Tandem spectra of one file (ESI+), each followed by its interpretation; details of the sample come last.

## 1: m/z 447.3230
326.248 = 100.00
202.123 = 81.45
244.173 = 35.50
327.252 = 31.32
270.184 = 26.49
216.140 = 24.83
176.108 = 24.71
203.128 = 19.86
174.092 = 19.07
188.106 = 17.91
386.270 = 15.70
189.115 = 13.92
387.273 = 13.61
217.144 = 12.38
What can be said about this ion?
No annotation. Elutes at 4.9 min.

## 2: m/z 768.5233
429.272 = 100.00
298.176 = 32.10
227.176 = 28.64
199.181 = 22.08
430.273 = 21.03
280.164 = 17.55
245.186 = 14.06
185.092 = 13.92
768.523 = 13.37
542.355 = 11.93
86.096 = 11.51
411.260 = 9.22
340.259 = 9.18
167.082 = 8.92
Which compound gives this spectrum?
By mass alone: 86.096 C5H12N+. Elutes at 4.7 min.

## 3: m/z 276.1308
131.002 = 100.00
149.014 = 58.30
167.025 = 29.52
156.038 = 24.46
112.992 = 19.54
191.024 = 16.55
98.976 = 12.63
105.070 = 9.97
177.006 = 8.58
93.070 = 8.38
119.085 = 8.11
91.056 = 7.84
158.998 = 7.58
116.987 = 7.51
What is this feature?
Likely calcium adduct ion: CaC11H26NO2S+. Confidence 0.51. Elutes at 6.1 min.

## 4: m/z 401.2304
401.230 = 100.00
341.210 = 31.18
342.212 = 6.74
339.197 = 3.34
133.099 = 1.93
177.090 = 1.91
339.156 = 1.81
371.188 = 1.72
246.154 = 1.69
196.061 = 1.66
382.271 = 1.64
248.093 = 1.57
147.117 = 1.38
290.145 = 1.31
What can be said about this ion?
C22H34NaO5+; most likely C22H34O5 as [M+Na]+. No structure assigned. This scan alone may not settle the call. Confidence 0.80. Elutes at 6.1 min.
Chance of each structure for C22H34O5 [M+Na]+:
  39% vitexilactone, CC(=O)OC1CC(C)C(O)(CCC2=CC(=O)OC2)C2(C)CCCC(C)(C)C12
  7% CC(=O)OC1CC(C)C(O)(CCC2C=COC2=O)C2(C)CCCC(C)(C)C12
  7% CC(=O)OC1CC(C)C(O)(CCC2=COC(=O)C2)C2(C)CCCC(C)(C)C12
  7% CC(=O)OC1CC(C)C(O)(CCC2=CCOC2=O)C2(C)CCCC(C)(C)C12
  40% other
Annotated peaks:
  147.117 = C11H15+
  341.210 = C20H30NaO3+ (loss of C2H4O2)
  401.230 = C22H34NaO5+ (precursor)

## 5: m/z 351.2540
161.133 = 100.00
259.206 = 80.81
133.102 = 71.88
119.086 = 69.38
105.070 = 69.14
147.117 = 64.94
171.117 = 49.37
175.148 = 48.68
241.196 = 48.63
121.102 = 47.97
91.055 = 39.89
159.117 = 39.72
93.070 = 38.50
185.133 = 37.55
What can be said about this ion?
C21H35O4+; most likely C21H34O4 as [M+H]+. No structure assigned. Confidence 0.92. Elutes at 6.1 min.
Annotated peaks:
  91.055 = C7H7+
  93.070 = C7H9+
  105.070 = C8H9+
  119.086 = C9H11+
  121.102 = C9H13+
  133.102 = C10H13+
  147.117 = C11H15+
  159.117 = C12H15+
  161.133 = C12H17+
  171.117 = C13H15+
  175.148 = C13H19+
  185.133 = C14H17+
  241.196 = C18H25+
  259.206 = C18H27O+ (loss of C3H8O3)

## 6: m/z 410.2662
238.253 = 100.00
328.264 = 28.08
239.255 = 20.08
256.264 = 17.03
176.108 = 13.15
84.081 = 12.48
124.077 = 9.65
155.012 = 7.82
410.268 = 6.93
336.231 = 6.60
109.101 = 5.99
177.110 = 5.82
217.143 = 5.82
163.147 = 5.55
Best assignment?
Tentatively the lipid LPE O-14:1 (C19H40NO6P, [M+H]+). Confidence 0.69. Elutes at 5.9 min.
Annotated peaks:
  84.081 = C5H10N+
  109.101 = C8H13+
  176.108 = C11H14NO+
  238.253 = C16H32N+
  256.264 = C16H34NO+
  336.231 = C16H35NO4P+ (loss of C3H6O2)
  410.268 = C19H41NO6P+ (precursor)

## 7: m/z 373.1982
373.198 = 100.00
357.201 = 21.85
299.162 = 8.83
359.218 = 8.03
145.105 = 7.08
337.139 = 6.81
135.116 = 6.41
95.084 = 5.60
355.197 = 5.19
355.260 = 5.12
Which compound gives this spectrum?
The ion is C20H30NaO5+. This scan alone may not settle the call. Elutes at 5.5 min.

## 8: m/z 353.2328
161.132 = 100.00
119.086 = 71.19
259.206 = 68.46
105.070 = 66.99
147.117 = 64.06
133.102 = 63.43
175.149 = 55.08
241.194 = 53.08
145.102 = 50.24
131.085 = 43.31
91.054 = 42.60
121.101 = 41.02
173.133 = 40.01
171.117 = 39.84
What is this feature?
C20H33O5+; most likely C20H32O5 as [M+H]+. No structure assigned. Confidence 0.81. Elutes at 5.7 min.
Annotated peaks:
  91.054 = C7H7+
  105.070 = C8H9+
  119.086 = C9H11+
  121.101 = C9H13+
  131.085 = C10H11+
  133.102 = C10H13+
  145.102 = C11H13+
  147.117 = C11H15+
  161.132 = C12H17+
  171.117 = C13H15+
  173.133 = C13H17+
  175.149 = C13H19+
  259.206 = C18H27O+ (loss of C2H6O4)

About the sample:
Source: Kyphosus
Acquired on: maXis
Method: polar C18, ESI positive, DDA, maXis HD
Gut section: hindgut 2
Extract: 50% MeOH/H2O
Material: gut digesta
Dataset: Fishgut Samples from Kona June 2019
Tags: fish, gut, GI tract, pyloric caecum, stomach
